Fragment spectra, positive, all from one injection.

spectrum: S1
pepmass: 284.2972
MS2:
MZ: 79.054 y: 12 ann: C6H7+
MZ: 83.086 y: 17 ann: C6H11+
MZ: 88.085 y: 13
MZ: 95.083 y: 40
MZ: 102.092 y: 10 ann: C5H12NO+ loss of C13H26
MZ: 109.103 y: 36 ann: C8H13+ loss of C10H25NO
MZ: 112.990 y: 12
MZ: 116.108 y: 10 ann: C6H14NO+ loss of C12H24
MZ: 123.119 y: 10
MZ: 125.133 y: 14 ann: C9H17+ loss of C9H21NO
MZ: 136.930 y: 14
MZ: 143.110 y: 11
MZ: 154.944 y: 16
MZ: 192.120 y: 14
MZ: 212.202 y: 11 ann: C13H26NO+ loss of C5H12
MZ: 221.078 y: 16
MZ: 221.116 y: 13
MZ: 224.213 y: 12
MZ: 227.094 y: 13
MZ: 241.250 y: 11
MZ: 250.110 y: 11
MZ: 250.832 y: 16
MZ: 265.123 y: 12
MZ: 265.200 y: 12
MZ: 266.287 y: 154 ann: C18H36N+ loss of H2O
MZ: 267.291 y: 10
MZ: 275.244 y: 15
MZ: 284.297 y: 999 ann: C18H38NO+ precursor
Interpretation: Ion formula probably C18H38NO+. Estimated probability 0.69. tR 453 s.

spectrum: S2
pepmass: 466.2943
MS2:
MZ: 107.086 y: 102 ann: C8H11+
MZ: 121.103 y: 121 ann: C9H13+
MZ: 133.101 y: 102 ann: C10H13+
MZ: 149.097 y: 145 ann: C10H13O+
MZ: 155.010 y: 99 ann: C3H8O5P+
MZ: 159.118 y: 150 ann: C12H15+
MZ: 163.148 y: 112 ann: C12H19+
MZ: 177.164 y: 88 ann: C13H21+
MZ: 187.150 y: 166 ann: C14H19+
MZ: 189.131 y: 146
MZ: 189.165 y: 225 ann: C14H21+
MZ: 193.156 y: 117
MZ: 201.167 y: 164
MZ: 203.182 y: 164
MZ: 205.161 y: 393 ann: C14H21O+
MZ: 207.176 y: 224 ann: C14H23O+
MZ: 219.179 y: 181
MZ: 221.191 y: 156 ann: C15H25O+
MZ: 229.197 y: 114 ann: C17H25+
MZ: 233.193 y: 205 ann: C16H25O+
MZ: 325.275 y: 217 ann: C20H37O3+ loss of C2H8NO4P
MZ: 409.350 y: 314
MZ: 427.320 y: 89
MZ: 427.358 y: 999
MZ: 428.359 y: 278
MZ: 429.371 y: 91
MZ: 448.280 y: 102
MZ: 466.295 y: 499 ann: C22H45NO7P+ precursor
Interpretation: Composition C22H45NO7P+; not identified further. A better scan would help confirm this. Estimated probability 0.96. tR 454 s.

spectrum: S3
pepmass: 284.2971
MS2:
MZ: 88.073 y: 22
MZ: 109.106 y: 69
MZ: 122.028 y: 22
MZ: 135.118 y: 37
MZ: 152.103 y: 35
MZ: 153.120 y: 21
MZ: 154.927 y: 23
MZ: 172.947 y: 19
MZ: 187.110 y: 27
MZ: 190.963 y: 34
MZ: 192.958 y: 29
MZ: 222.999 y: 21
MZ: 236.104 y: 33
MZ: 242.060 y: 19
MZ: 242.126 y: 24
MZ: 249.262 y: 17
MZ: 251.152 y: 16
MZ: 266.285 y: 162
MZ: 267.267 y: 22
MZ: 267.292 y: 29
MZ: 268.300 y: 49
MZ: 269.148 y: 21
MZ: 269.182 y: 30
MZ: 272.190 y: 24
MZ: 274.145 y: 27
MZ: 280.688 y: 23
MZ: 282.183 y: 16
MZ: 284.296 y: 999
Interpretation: Ion formula probably C18H38NO+. tR 455 s.

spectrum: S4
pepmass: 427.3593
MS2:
MZ: 97.065 y: 116 ann: C6H9O+
MZ: 109.101 y: 168 ann: C8H13+
MZ: 119.088 y: 212
MZ: 121.101 y: 119 ann: C9H13+
MZ: 133.101 y: 103 ann: C10H13+
MZ: 145.103 y: 90 ann: C11H13+
MZ: 147.120 y: 135
MZ: 149.134 y: 158 ann: C11H17+
MZ: 159.118 y: 212 ann: C12H15+
MZ: 161.133 y: 190 ann: C12H17+
MZ: 175.150 y: 359
MZ: 177.163 y: 185 ann: C13H21+
MZ: 187.150 y: 162 ann: C14H19+
MZ: 189.164 y: 364 ann: C14H21+
MZ: 190.169 y: 94
MZ: 193.161 y: 345 ann: C13H21O+
MZ: 201.165 y: 195 ann: C15H21+
MZ: 203.179 y: 139 ann: C15H23+
MZ: 205.162 y: 672
MZ: 207.179 y: 337
MZ: 215.183 y: 125
MZ: 219.178 y: 234
MZ: 221.193 y: 160
MZ: 233.191 y: 201 ann: C16H25O+ loss of C13H22O
MZ: 409.350 y: 404 ann: C29H45O+ loss of H2O
MZ: 410.353 y: 154
MZ: 425.300 y: 87
MZ: 427.360 y: 999 ann: C29H47O2+ precursor
Interpretation: Composition C29H47O2+; not identified further. A better scan would help confirm this. Estimated probability 0.97. tR 456 s.
Possible structures (probability): 0.12 C=C(C)C1CCC2(C)C1CCC1(C)C2CCC2C3(C)CCC(O)C(=C)C3C(O)CC21C as [M+H]+; 0.11 CC1CCC2CCC3(C)C(=CCC4C5(C)CC(O)C(O)C(C)(C)C5CCC43C)C2C1(C)O as [M+H-H2O]+; 0.04 (3beta,23E)-3-Hydroxy-27-norcycloart-23-en-25-one, CC(=O)C=CCC(C)C1CCC2(C)C3CCC4C(C)(C)C(O)CCC45CC35CCC12C as [M+H]+; 0.73 not listed

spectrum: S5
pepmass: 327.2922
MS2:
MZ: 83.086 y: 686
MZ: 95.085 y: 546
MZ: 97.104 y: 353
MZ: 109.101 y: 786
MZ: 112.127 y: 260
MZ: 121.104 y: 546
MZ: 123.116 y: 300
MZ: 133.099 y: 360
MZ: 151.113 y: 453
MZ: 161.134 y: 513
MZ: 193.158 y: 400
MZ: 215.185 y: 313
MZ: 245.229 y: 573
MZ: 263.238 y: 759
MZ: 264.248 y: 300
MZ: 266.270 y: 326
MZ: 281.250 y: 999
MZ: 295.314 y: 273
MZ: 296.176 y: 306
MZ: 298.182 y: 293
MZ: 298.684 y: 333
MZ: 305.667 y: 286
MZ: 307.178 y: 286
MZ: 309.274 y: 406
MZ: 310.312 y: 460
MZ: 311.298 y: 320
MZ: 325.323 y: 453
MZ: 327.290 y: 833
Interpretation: Composition C20H39O3+; not identified further. A better scan would help confirm this. Much of the strong signal is not assigned to this ion. tR 456 s.

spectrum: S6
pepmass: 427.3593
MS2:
MZ: 95.085 y: 152 ann: C7H11+
MZ: 109.100 y: 123
MZ: 119.088 y: 127
MZ: 133.104 y: 168
MZ: 135.118 y: 106 ann: C10H15+
MZ: 147.119 y: 106
MZ: 159.121 y: 106
MZ: 161.133 y: 280 ann: C12H17+
MZ: 163.152 y: 119
MZ: 173.134 y: 110 ann: C13H17+
MZ: 175.149 y: 197 ann: C13H19+
MZ: 177.166 y: 180
MZ: 189.166 y: 215 ann: C14H21+
MZ: 193.162 y: 426
MZ: 201.166 y: 213 ann: C15H21+
MZ: 205.160 y: 512 ann: C14H21O+
MZ: 207.177 y: 249 ann: C14H23O+
MZ: 215.179 y: 165 ann: C16H23+
MZ: 219.176 y: 283 ann: C15H23O+
MZ: 221.191 y: 188 ann: C15H25O+
MZ: 233.191 y: 336 ann: C16H25O+ loss of C13H22O
MZ: 247.208 y: 168 ann: C17H27O+ loss of C12H20O
MZ: 283.244 y: 99 ann: C21H31+ loss of C8H16O2
MZ: 326.275 y: 148
MZ: 409.350 y: 646 ann: C29H45O+ loss of H2O
MZ: 410.348 y: 114
MZ: 425.287 y: 130
MZ: 427.360 y: 999 ann: C29H47O2+ precursor
Interpretation: C29H47O2+; most likely C29H46O2 as [M+H]+. No structure assigned. Likely class: Prenol lipids. Estimated probability 0.83. tR 457 s.

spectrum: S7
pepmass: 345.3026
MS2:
MZ: 81.069 y: 80 ann: C6H9+
MZ: 83.086 y: 97 ann: C6H11+
MZ: 95.085 y: 103 ann: C7H11+
MZ: 97.102 y: 75 ann: C7H13+
MZ: 108.089 y: 53
MZ: 109.101 y: 95 ann: C8H13+
MZ: 111.116 y: 65 ann: C8H15+
MZ: 121.101 y: 115 ann: C9H13+
MZ: 125.135 y: 75
MZ: 135.117 y: 44 ann: C10H15+
MZ: 137.130 y: 42
MZ: 139.114 y: 67
MZ: 149.135 y: 93
MZ: 157.124 y: 49 ann: C9H17O2+ loss of C11H24O2
MZ: 165.132 y: 83
MZ: 175.151 y: 59
MZ: 183.141 y: 42
MZ: 207.172 y: 54
MZ: 245.230 y: 105
MZ: 246.237 y: 76
MZ: 263.239 y: 183 ann: C18H31O+ loss of C2H10O3
MZ: 264.237 y: 83
MZ: 281.252 y: 601
MZ: 299.180 y: 45
MZ: 309.284 y: 67
MZ: 310.287 y: 49
MZ: 327.293 y: 999 ann: C20H39O3+ loss of H2O
MZ: 328.295 y: 160
Interpretation: C20H41O4+; most likely C20H40O4 as [M+H]+. No structure assigned. A better scan would help confirm this. Estimated probability 0.93. tR 457 s.

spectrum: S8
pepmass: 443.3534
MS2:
MZ: 95.086 y: 57 ann: C7H11+
MZ: 119.086 y: 137 ann: C9H11+
MZ: 149.098 y: 84 ann: C10H13O+
MZ: 149.133 y: 142 ann: C11H17+
MZ: 159.119 y: 102 ann: C12H15+
MZ: 171.119 y: 72
MZ: 173.136 y: 95
MZ: 175.150 y: 67 ann: C13H19+
MZ: 177.165 y: 160 ann: C13H21+
MZ: 187.149 y: 84 ann: C14H19+
MZ: 189.166 y: 115 ann: C14H21+
MZ: 193.159 y: 74 ann: C13H21O+
MZ: 199.150 y: 86 ann: C15H19+
MZ: 201.165 y: 112 ann: C15H21+
MZ: 207.139 y: 64 ann: C13H19O2+
MZ: 217.158 y: 70 ann: C15H21O+
MZ: 239.100 y: 52
MZ: 367.296 y: 107
MZ: 395.336 y: 65 ann: C28H43O+ loss of CH4O2
MZ: 407.327 y: 121
MZ: 423.328 y: 114
MZ: 425.344 y: 559 ann: C29H45O2+ loss of H2O
MZ: 426.347 y: 128
MZ: 441.219 y: 67
MZ: 441.258 y: 81
MZ: 441.342 y: 76
MZ: 441.370 y: 77
MZ: 443.353 y: 999 ann: C29H47O3+ precursor
Interpretation: C29H47O3+; most likely C29H46O3 as [M+H]+. No structure assigned. Estimated probability 0.84. tR 458 s.

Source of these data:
Sample origin: Mus musculus
Mass spectrometer: maXis
Preparation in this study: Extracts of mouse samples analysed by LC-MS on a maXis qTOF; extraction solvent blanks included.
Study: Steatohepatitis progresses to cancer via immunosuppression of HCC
